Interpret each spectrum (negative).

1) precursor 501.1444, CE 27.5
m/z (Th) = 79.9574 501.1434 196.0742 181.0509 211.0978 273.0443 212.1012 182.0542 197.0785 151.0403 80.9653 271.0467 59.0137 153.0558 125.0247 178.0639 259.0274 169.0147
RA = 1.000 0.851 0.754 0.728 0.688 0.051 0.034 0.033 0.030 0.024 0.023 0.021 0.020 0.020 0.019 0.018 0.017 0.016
Tentative composition C22H29O11S-.
Annotated peaks: 181.0509 C9H9O4- | 196.0742 C10H12O4-• | 211.0978 C11H15O4- | 273.0443 C11H13O6S- | 501.1434 precursor

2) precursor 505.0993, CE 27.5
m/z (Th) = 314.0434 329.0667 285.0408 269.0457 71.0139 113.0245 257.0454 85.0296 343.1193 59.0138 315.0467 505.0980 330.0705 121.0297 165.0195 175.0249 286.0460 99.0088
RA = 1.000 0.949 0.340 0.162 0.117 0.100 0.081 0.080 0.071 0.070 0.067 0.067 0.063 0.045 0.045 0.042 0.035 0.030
[M-H]- of C23H22O13; probably 7-GlcA tricin, COc1cc(-c2cc(=O)c3c(O)cc(OC4OC(C(=O)O)C(O)C(O)C4O)cc3o2)cc(OC)c1O or a near isomer. Likely class: Flavonoids.
Candidates for C23H22O13 [M-H]-, with the chance of each: 7-GlcA tricin, COc1cc(-c2cc(=O)c3c(O)cc(OC4OC(C(=O)O)C(O)C(O)C4O)cc3o2)cc(OC)c1O (0.20) | other (0.80)
Annotated peaks: 59.0138 C2H3O2- | 71.0139 C3H3O2- | 85.0296 C4H5O2- | 113.0245 C5H5O3- | 121.0297 C7H5O2- | 165.0195 C8H5O4- | 175.0249 C6H7O6- | 257.0454 C14H9O5- | 269.0457 C15H9O5- | 285.0408 C15H9O6- | 314.0434 C16H10O7-• | 329.0667 C17H13O7- (loss of C6H8O6) | 343.1193 C19H19O6- (loss of C4H2O7) | 505.0980 precursor

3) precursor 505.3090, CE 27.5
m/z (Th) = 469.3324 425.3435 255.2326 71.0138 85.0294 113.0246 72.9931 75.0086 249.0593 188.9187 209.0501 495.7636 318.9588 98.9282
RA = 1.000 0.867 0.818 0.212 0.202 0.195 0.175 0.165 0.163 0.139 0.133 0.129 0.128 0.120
Tentative composition C30H46ClO4-.
Annotated peaks: 71.0138 C3H3O2- | 72.9931 C2HO3- | 75.0086 C2H3O3- | 85.0294 C4H5O2- | 113.0246 C5H5O3- | 255.2326 C16H31O2- | 425.3435 C29H45O2- (loss of CHClO2) | 469.3324 C30H45O4- (loss of HCl)

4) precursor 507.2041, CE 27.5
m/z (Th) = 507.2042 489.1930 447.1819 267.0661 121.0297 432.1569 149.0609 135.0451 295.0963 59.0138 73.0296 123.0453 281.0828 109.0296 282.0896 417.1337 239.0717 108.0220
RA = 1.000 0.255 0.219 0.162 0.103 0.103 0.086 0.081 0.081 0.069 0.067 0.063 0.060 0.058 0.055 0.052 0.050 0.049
Losses from the precursor: H2O to 489.1930. Candidate ion formulas, none certain: C29H31O8- (score 0.61, explains 91%); C30H27N4O4- (score 0.39, explains 87%). Assuming C29H31O8-: peaks explained: 489.1930 C29H29O7-, 447.1819 C27H27O6-, 417.1337 C25H21O6-, 281.0828 C17H13O4-, 267.0661 C16H11O4-, 239.0717 C15H11O3-, 149.0609 C9H9O2-, 135.0451 C8H7O2-, 123.0453 C7H7O2-, 121.0297 C7H5O2-, 109.0296 C6H5O2-, 73.0296 C3H5O2-, 59.0138 C2H3O2-.

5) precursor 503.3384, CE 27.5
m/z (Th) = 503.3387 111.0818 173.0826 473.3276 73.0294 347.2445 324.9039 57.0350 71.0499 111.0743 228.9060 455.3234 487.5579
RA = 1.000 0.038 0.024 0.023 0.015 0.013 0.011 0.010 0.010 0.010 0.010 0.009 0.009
Tentative composition C30H47O6-.
Annotated peaks: 57.0350 C3H5O- | 71.0499 C4H7O- | 73.0294 C3H5O2- | 111.0818 C7H11O- | 173.0826 C8H13O4- | 347.2445 C18H35O6- (loss of C12H12) | 473.3276 C29H45O5- (loss of CH2O) | 503.3387 precursor

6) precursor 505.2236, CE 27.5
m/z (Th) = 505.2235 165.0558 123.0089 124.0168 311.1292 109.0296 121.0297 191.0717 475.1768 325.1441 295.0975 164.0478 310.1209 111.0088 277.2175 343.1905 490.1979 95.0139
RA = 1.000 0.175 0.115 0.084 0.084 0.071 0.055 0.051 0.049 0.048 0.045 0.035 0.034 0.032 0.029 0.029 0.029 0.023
Tentative composition C30H33O7-.
Annotated peaks: 95.0139 C5H3O2- | 109.0296 C6H5O2- | 111.0088 C5H3O3- | 121.0297 C7H5O2- | 124.0168 C6H4O3-• | 164.0478 C9H8O3-• | 165.0558 C9H9O3- | 191.0717 C11H11O3- | 295.0975 C18H15O4- | 310.1209 C19H18O4-• | 311.1292 C19H19O4- (loss of C11H14O3) | 325.1441 C20H21O4- (loss of C10H12O3) | 475.1768 C28H27O7- (loss of C2H6) | 505.2235 precursor

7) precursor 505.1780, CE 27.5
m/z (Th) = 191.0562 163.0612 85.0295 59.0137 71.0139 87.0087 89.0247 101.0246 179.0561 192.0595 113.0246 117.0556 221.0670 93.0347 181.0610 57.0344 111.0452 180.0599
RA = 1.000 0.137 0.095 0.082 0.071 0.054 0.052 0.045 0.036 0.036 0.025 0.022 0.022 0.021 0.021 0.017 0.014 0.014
Tentative composition C18H33O16-.
Annotated peaks: 59.0137 C2H3O2- | 71.0139 C3H3O2- | 85.0295 C4H5O2- | 87.0087 C3H3O3- | 89.0247 C3H5O3- | 101.0246 C4H5O3- | 163.0612 C6H11O5- | 191.0562 C7H11O6-

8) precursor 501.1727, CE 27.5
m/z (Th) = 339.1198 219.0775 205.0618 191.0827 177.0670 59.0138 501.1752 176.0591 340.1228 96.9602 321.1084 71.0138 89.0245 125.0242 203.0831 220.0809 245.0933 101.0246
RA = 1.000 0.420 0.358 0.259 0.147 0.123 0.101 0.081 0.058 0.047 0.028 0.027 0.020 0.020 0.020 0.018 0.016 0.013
Tentative composition C21H29N2O12-.
Annotated peaks: 59.0138 C2H3O2- | 177.0670 C9H9N2O2- | 191.0827 C10H11N2O2- | 205.0618 C10H9N2O3- | 219.0775 C11H11N2O3- | 339.1198 C15H19N2O7- (loss of C6H10O5) | 501.1752 precursor

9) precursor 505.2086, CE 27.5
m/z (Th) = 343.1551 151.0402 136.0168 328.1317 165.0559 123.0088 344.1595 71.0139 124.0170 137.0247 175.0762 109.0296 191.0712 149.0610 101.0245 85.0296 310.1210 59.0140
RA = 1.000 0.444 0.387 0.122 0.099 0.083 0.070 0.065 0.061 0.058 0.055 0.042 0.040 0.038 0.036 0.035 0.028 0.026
[M-H]- of C26H34O10; a weak lead is COc1cc(C2OC(c3ccc(OC4OC(CO)C(O)C(O)C4O)c(OC)c3)C(C)C2C)ccc1O or something close to it.
Candidates for C26H34O10 [M-H]-, with the chance of each: COc1cc(C2OC(c3ccc(OC4OC(CO)C(O)C(O)C4O)c(OC)c3)C(C)C2C)ccc1O (0.13) | other (0.87)
Annotated peaks: 71.0139 C3H3O2- | 109.0296 C6H5O2- | 136.0168 C7H4O3-• | 137.0247 C7H5O3- | 151.0402 C8H7O3- | 165.0559 C9H9O3- | 175.0762 C11H11O2- | 191.0712 C11H11O3- | 328.1317 C19H20O5-• | 343.1551 C20H23O5- (loss of C6H10O5)

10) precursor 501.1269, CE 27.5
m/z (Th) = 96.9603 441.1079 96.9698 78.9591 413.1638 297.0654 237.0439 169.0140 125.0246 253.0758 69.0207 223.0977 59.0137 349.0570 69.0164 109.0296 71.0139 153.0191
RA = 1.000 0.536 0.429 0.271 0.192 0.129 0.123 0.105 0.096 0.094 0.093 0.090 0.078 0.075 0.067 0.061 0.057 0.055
By mass alone: 125.0246 C6H5O3-, 109.0296 C6H5O2-, 71.0139 C3H3O2-, 59.0137 C2H3O2-.

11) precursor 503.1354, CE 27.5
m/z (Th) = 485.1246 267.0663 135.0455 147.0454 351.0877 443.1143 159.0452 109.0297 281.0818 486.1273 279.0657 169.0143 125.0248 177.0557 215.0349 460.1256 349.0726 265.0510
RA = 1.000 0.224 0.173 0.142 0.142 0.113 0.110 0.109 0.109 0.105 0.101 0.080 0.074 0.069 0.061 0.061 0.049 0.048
Tentative composition C28H23O9-.
Annotated peaks: 109.0297 C6H5O2- | 125.0248 C6H5O3- | 135.0455 C8H7O2- | 147.0454 C9H7O2- | 159.0452 C10H7O2- | 169.0143 C7H5O5- | 177.0557 C10H9O3- | 215.0349 C12H7O4- | 265.0510 C16H9O4- | 267.0663 C16H11O4- | 279.0657 C17H11O4- | 281.0818 C17H13O4- | 349.0726 C20H13O6- (loss of C8H10O3) | 351.0877 C20H15O6- (loss of C8H8O3) | 443.1143 C26H19O7- (loss of C2H4O2) | 485.1246 C28H21O8- (loss of H2O)

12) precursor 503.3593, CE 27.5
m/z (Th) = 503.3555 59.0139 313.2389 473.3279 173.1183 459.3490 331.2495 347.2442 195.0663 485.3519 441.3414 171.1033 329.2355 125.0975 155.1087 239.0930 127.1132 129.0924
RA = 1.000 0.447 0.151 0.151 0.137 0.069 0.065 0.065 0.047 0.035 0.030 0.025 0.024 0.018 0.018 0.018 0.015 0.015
By mass alone: 173.1183 C9H17O3-, 171.1033 C9H15O3-, 59.0139 C2H3O2-.

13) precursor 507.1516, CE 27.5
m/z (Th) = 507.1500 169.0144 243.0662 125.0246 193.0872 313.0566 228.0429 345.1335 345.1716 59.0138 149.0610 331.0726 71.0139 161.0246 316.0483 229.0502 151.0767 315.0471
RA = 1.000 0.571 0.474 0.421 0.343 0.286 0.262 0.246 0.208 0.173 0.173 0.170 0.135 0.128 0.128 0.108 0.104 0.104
Likely formula C24H28O12 ([M-H]-, ion C24H27O12-).
Annotated peaks: 59.0138 C2H3O2- | 71.0139 C3H3O2- | 125.0246 C6H5O3- | 149.0610 C9H9O2- | 151.0767 C9H11O2- | 161.0246 C9H5O3- | 169.0144 C7H5O5- | 193.0872 C11H13O3- | 228.0429 C13H8O4-• | 229.0502 C13H9O4- | 243.0662 C14H11O4- | 313.0566 C13H13O9- (loss of C11H14O3) | 345.1716 C20H25O5- (loss of C4H2O7) | 507.1500 precursor

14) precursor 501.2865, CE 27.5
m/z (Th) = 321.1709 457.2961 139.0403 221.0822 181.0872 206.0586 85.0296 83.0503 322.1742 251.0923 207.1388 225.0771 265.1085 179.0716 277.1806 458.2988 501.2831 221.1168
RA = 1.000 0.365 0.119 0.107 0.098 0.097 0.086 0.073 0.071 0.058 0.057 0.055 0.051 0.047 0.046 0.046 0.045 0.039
Likely formula C29H42O7 ([M-H]-, ion C29H41O7-).
Annotated peaks: 83.0503 C5H7O- | 85.0296 C4H5O2- | 139.0403 C7H7O3- | 179.0716 C10H11O3- | 181.0872 C10H13O3- | 207.1388 C13H19O2- | 221.0822 C12H13O4- | 225.0771 C11H13O5- | 251.0923 C13H15O5- | 265.1085 C14H17O5- | 277.1806 C17H25O3- | 321.1709 C18H25O5- (loss of C11H16O2) | 457.2961 C28H41O5- (loss of CO2) | 501.2831 precursor

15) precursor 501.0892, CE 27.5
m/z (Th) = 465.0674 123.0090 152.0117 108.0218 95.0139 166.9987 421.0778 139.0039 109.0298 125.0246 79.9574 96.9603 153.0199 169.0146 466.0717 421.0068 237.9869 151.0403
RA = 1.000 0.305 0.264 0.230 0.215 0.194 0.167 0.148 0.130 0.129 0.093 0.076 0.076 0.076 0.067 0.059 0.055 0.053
Losses from the precursor: 2 H2O to 465.0674. Candidate ion formulas, none certain: C20H21O15- (score 0.84, explains 86%); C21H25O10S2- (score 0.13, explains 91%). The first would be C20H22O15 as [M-H]-. Assuming C20H21O15-: main product ions: 465.0674 C20H17O13-, 421.0778 C19H17O11-, 421.0068 C17H9O13-, 169.0146 C7H5O5-, 153.0199 C7H5O4-, 151.0403 C8H7O3-, 125.0246 C6H5O3-, 109.0298 C6H5O2-, 95.0139 C5H3O2-.

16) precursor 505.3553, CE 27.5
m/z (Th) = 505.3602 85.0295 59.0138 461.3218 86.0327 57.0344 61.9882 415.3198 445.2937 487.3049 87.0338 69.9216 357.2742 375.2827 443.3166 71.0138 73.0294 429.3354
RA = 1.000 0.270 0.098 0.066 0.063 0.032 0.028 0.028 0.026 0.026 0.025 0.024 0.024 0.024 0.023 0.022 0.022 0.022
By mass alone: 85.0295 C4H5O2-, 73.0294 C3H5O2-, 71.0138 C3H3O2-, 59.0138 C2H3O2-, 57.0344 C3H5O-.

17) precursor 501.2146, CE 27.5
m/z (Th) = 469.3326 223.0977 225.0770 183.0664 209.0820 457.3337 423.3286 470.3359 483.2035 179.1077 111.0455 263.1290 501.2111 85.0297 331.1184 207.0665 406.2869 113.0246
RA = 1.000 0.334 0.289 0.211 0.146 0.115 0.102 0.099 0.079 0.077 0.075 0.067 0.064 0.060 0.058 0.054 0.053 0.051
By mass alone: 113.0246 C5H5O3-, 111.0455 C6H7O2-, 85.0297 C4H5O2-.

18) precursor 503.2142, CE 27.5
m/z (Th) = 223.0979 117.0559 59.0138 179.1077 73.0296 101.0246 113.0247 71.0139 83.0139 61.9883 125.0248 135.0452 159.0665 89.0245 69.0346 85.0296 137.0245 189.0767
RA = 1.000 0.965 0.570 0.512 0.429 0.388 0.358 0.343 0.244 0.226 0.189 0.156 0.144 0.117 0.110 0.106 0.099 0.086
Tentative composition C23H35O12-.
Annotated peaks: 59.0138 C2H3O2- | 69.0346 C4H5O- | 71.0139 C3H3O2- | 73.0296 C3H5O2- | 83.0139 C4H3O2- | 85.0296 C4H5O2- | 89.0245 C3H5O3- | 101.0246 C4H5O3- | 113.0247 C5H5O3- | 117.0559 C5H9O3- | 125.0248 C6H5O3- | 135.0452 C8H7O2- | 137.0245 C7H5O3- | 159.0665 C7H11O4- | 179.1077 C11H15O2- | 189.0767 C8H13O5- | 223.0979 C12H15O4-

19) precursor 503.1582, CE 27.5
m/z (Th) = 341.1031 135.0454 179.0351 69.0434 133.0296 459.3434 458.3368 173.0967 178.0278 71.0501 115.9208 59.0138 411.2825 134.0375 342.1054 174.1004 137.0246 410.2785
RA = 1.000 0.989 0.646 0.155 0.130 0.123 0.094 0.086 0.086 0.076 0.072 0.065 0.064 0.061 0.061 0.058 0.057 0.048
By mass alone: 71.0501 C4H7O-, 59.0138 C2H3O2-.

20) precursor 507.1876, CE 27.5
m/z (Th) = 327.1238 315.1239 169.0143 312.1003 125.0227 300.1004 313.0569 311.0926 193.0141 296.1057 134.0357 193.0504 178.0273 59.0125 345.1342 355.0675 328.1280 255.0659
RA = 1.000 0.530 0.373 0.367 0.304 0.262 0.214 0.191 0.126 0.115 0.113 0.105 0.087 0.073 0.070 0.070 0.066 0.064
[M-H]- of C25H32O11; a weak lead is Massonianoside D, COc1cc(C2Oc3c(O)cc(CCCO)cc3C2CO)ccc1OC1OC(CO)C(O)C(O)C1O or something close to it. Likely class: 2-arylbenzofuran flavonoids.
Annotated peaks: 169.0143 C7H5O5- | 193.0141 C9H5O5- | 193.0504 C10H9O4- | 255.0659 C15H11O4- | 296.1057 C18H16O4-• | 300.1004 C17H16O5-• | 311.0926 C18H15O5- (loss of C7H16O6) | 312.1003 C18H16O5-• | 313.0569 C13H13O9- (loss of C12H18O2) | 315.1239 C18H19O5- (loss of C7H12O6) | 327.1238 C19H19O5- (loss of C6H12O6) | 345.1342 C19H21O6- (loss of C6H10O5) | 355.0675 C15H15O10- (loss of C10H16O)

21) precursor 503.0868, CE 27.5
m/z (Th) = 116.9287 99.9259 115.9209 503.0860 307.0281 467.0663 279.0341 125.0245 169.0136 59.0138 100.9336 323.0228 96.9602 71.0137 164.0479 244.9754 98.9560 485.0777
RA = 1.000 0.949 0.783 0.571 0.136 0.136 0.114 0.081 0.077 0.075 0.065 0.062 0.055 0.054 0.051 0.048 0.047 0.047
Reads as inorganic or metal-containing ion.

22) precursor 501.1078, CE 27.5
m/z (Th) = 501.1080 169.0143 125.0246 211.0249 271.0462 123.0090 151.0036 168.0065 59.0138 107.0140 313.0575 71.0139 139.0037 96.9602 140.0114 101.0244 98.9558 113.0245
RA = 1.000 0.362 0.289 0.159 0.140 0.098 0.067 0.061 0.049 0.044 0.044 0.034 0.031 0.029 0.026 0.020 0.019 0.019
Candidate ion formulas, none certain: C21H25O12S- (score 0.89, explains 95%). The first would be C21H26O12S as [M-H]-. Assuming C21H25O12S-: main product ions: 313.0575 C13H13O9-, 271.0462 C11H11O8-, 211.0249 C9H7O6-, 169.0143 C7H5O5-, 125.0246 C6H5O3-, 113.0245 C5H5O3-, 101.0244 C4H5O3-, 96.9602 HO4S-, 71.0139 C3H3O2-, 59.0138 C2H3O2-.

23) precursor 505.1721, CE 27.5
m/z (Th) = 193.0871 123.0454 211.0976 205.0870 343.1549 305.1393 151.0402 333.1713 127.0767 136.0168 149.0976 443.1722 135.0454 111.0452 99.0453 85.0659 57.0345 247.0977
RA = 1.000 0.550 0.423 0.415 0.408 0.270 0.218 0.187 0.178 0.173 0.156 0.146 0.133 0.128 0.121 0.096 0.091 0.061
Tentative composition C25H29O11-.
Annotated peaks: 57.0345 C3H5O- | 85.0659 C5H9O- | 99.0453 C5H7O2- | 111.0452 C6H7O2- | 123.0454 C7H7O2- | 127.0767 C7H11O2- | 135.0454 C8H7O2- | 136.0168 C7H4O3-• | 149.0976 C10H13O- | 151.0402 C8H7O3- | 193.0871 C11H13O3- | 205.0870 C12H13O3- | 211.0976 C11H15O4- | 247.0977 C14H15O4- | 305.1393 C17H21O5- | 333.1713 C19H25O5- (loss of C6H4O6) | 343.1549 C20H23O5- (loss of C5H6O6) | 443.1722 C24H27O8- (loss of CH2O3)

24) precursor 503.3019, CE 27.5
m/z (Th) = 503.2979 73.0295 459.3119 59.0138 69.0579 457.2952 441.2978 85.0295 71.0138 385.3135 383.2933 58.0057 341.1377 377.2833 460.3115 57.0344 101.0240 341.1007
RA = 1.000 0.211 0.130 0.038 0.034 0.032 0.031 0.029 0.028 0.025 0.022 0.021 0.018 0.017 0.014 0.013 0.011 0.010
Losses from the precursor: CO2 to 459.3119. By mass alone: 101.0240 C4H5O3-, 85.0295 C4H5O2-, 73.0295 C3H5O2-, 71.0138 C3H3O2-, 59.0138 C2H3O2-, 57.0344 C3H5O-.

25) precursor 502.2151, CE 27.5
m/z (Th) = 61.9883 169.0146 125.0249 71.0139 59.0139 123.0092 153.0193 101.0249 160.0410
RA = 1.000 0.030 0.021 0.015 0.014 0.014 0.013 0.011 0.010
Candidate ion formulas, none certain: C19H36NO14- (score 0.66, explains 100%).

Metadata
Species named by the depositors: Callistemon rigidus
Instrument: Q Exactive
Title: Reference metabolome of Callistemon rigidus, several tissues, redundant spectra removed
